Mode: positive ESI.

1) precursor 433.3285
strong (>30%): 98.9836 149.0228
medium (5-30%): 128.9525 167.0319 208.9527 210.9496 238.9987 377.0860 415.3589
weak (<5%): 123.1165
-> Best ion formula, uncertain: C27H45O4+. tR 2411 s.

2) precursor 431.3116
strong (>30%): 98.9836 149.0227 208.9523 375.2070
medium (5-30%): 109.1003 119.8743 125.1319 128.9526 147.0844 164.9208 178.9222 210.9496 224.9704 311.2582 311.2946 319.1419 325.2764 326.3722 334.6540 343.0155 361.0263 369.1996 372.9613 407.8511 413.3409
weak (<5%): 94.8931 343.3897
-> By mass alone: 125.1319 C9H17+, 109.1003 C8H13+. No formula scored well. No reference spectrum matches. tR 2414 s.

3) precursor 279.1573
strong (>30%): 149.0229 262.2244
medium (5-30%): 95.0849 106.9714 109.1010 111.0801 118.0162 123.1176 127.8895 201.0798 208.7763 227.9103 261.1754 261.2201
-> Likely formula C16H22O4 ([M+H]+, ion C16H23O4+). tR 2415 s.

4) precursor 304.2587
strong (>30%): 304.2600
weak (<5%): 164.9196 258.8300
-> Composition C18H35NNaO+; not identified further. This ion alone may not settle the call. tR 2413 s.

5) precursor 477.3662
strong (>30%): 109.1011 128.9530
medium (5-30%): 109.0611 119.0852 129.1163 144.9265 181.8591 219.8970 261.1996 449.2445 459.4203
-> Best ion formula, uncertain: C28H49N2O4+. This scan alone may not settle the call. tR 2351 s.

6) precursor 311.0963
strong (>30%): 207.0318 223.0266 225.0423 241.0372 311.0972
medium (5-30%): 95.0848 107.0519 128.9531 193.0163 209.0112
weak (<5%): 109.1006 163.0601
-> Reads as siloxane background ion. tR 2304 s.

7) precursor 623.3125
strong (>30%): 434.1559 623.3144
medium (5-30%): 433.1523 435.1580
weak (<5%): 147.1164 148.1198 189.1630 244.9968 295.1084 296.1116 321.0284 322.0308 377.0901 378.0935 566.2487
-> Best ion formula, uncertain: C33H51O7P2+. What was isolated is the M+2 isotope of that ion. tR 2279 s.

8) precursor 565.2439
strong (>30%): 279.1133 [C15H20O3P+] 509.1834 [C25H35O7P2+] 565.2449 [C29H43O7P2+ (precursor)]
medium (5-30%): 128.9523 215.1427 [C15H19O+] 223.0511 [C11H12O3P+] 271.2052 [C19H27O+] 335.1755 [C19H28O3P+] 377.0906 [C15H23O7P2+] 453.1212 [C21H27O7P2+]
weak (<5%): 159.0788 243.1736 [C17H23O+]
-> Best ion formula, uncertain: C29H43O7P2+. tR 2355 s.

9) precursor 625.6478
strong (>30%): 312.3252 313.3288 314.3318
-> Best ion formula, uncertain: C40H83N2O2+. What was isolated is the M+2 isotope of that ion. tR 2353 s.

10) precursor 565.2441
strong (>30%): 215.1425 [C15H19O+] 223.0513 [C11H12O3P+] 271.2050 [C19H27O+] 279.1136 [C15H20O3P+] 453.1212 [C21H27O7P2+] 509.1835 [C25H35O7P2+] 565.2461 [C29H43O7P2+ (precursor)]
medium (5-30%): 159.0800 [C11H11O+] 193.0408 213.1636 [C16H21+] 241.0617 [C11H14O4P+] 243.1739 [C17H23O+] 297.1240 [C15H22O4P+] 335.1761 [C19H28O3P+] 377.0905 [C15H23O7P2+] 397.0588 [C17H19O7P2+]
-> Best ion formula, uncertain: C29H43O7P2+. tR 2277 s.

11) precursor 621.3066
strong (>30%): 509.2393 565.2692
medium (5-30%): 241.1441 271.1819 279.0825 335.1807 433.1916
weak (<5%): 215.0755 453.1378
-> Composition C33H51O7P2+; not identified further. This scan alone may not settle the call. tR 2336 s.

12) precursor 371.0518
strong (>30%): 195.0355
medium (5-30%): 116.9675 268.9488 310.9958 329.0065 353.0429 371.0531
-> Reads as metal adduct ion. tR 2409 s.

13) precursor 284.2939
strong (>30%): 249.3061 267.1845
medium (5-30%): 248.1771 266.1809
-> Best ion formula, uncertain: C18H38NO+. This scan alone may not settle the call. Much of the strong signal is not assigned to this ion. tR 2424 s.

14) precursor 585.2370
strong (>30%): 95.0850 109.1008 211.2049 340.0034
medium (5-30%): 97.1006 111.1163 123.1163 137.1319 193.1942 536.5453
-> By mass alone: 137.1319 C10H17+, 123.1163 C9H15+, 111.1163 C8H15+, 109.1008 C8H13+, 97.1006 C7H13+, 95.0850 C7H11+. No formula scored well. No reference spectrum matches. tR 2360 s.

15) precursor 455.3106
strong (>30%): 455.3103 [C27H44NaO4+ (precursor)]
medium (5-30%): 315.1554 [C17H24NaO4+] 329.1710 [C18H26NaO4+]
weak (<5%): 92.0253 95.0846 [C7H11+] 96.0661 105.0341 [C7H5O+] 109.1009 [C8H13+] 128.9532 155.1428 [C10H19O+] 171.0050 189.0155 [C8H6NaO4+] 197.1479 350.3765 351.3840 352.8704 354.0033
-> Likely formula C27H44O4 ([M+Na]+, ion C27H44NaO4+). tR 2426 s.
Ranked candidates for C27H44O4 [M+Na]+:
  2-O-decyl 1-O-nonyl benzene-1,2-dicarboxylate, CCCCCCCCCCOC(=O)c1ccccc1C(=O)OCCCCCCCCC (45%)
  CC(C)CCCCCCCOC(=O)c1ccccc1C(=O)OCCCCCCC(C)C (8%)
  2-O-(8-methylnonyl) 1-O-nonyl benzene-1,2-dicarboxylate, CCCCCCCCCOC(=O)c1ccccc1C(=O)OCCCCCCCC(C)C (5%)
  1-O-decyl 2-O-(7-methyloctyl) benzene-1,2-dicarboxylate, CCCCCCCCCCOC(=O)c1ccccc1C(=O)OCCCCCCC(C)C (3%)
  other (39%)

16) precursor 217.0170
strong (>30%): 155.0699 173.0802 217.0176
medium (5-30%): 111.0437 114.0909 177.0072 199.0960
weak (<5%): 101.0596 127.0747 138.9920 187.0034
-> By mass alone: 111.0437 C6H7O2+. No formula scored well. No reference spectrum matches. tR 2366 s.

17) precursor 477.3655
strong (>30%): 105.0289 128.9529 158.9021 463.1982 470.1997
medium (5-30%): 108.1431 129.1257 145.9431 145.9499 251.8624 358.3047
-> Best ion formula, uncertain: C28H49N2O4+. This scan alone may not settle the call. tR 2420 s.

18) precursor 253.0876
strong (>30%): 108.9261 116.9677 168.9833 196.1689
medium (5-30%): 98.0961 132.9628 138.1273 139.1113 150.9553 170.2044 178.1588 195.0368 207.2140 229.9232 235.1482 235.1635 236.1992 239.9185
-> By mass alone: 139.1113 C9H15O+. No formula scored well. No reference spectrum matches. tR 2392 s.

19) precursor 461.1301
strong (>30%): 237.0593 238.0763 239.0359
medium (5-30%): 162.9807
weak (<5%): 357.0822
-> Ranked ion formulas (unconfirmed): C18H26N2O10P+ 0.19. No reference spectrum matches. tR 2296 s.

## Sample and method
Source: Homo sapiens
Mass spectrometer: LTQ Orbitrap Velos
Material: Calu-3 2B4 cells
Time: 3 hours
Treatment: MERS-CoV delta16 mutant infection
Method: lipidomics, positive mode
Dataset: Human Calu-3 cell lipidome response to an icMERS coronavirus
